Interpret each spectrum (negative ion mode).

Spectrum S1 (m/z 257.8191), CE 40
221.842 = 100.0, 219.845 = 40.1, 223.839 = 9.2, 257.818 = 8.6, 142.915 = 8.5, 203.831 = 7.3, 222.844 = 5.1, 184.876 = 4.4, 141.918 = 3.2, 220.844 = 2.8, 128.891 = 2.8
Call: Likely inorganic or metal-containing ion. Confidence 0.80. RT 3.9 min.

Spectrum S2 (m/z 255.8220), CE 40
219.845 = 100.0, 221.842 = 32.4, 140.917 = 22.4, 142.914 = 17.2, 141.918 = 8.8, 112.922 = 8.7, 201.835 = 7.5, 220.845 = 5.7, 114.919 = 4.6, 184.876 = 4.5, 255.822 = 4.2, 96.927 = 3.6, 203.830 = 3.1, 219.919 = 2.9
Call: Likely inorganic or metal-containing ion. Confidence 0.80. RT 3.9 min.

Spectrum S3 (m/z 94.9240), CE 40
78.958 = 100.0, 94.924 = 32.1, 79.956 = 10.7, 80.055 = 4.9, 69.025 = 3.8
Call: Likely inorganic or metal-containing ion. This scan alone may not settle the call. Confidence 0.78. RT 3.9 min.

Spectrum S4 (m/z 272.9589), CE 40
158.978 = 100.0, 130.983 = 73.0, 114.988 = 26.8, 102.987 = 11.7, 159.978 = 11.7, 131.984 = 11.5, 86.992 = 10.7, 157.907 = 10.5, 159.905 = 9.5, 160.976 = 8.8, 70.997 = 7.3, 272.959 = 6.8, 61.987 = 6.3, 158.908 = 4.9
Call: Likely inorganic or metal-containing ion. Confidence 0.80. The spectrum may be mixed. RT 3.9 min.

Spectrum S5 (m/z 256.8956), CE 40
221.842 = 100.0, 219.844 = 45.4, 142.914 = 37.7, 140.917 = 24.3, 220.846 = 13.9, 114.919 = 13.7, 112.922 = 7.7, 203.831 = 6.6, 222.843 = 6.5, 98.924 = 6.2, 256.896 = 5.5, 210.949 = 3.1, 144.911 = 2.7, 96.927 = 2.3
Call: Likely inorganic or metal-containing ion. Confidence 0.80. RT 3.9 min.

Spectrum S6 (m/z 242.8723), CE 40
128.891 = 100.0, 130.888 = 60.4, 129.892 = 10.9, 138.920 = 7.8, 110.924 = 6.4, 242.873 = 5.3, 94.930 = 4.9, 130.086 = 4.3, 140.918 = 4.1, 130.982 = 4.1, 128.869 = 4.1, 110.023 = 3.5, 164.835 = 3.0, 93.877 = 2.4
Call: Likely inorganic or metal-containing ion. Confidence 0.80. RT 3.9 min.

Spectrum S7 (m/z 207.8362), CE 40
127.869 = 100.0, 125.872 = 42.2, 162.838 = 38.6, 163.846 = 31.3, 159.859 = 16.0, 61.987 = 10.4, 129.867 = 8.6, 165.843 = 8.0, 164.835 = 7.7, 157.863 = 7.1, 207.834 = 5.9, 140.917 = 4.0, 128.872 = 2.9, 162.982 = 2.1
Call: Likely inorganic or metal-containing ion. Confidence 0.80. RT 3.9 min.

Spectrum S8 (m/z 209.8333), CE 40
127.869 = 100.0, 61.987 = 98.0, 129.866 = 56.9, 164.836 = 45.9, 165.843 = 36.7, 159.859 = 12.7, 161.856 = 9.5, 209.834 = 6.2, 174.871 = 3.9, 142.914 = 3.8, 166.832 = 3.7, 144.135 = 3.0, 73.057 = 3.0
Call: Likely inorganic or metal-containing ion. Confidence 0.80. RT 3.9 min.

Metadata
Organism: Homo sapiens
Acquired on: Thermo Q Exactive HF-X Orbitrap
Material: gastric cancer cells
Method: negative ion mode
Strain: SNU-668 Erastin-resistant
Genotype: ESRP1 knockdown (shRNA)
Run details: sample source: siESRP1_5; treatment: Knockout
Dataset: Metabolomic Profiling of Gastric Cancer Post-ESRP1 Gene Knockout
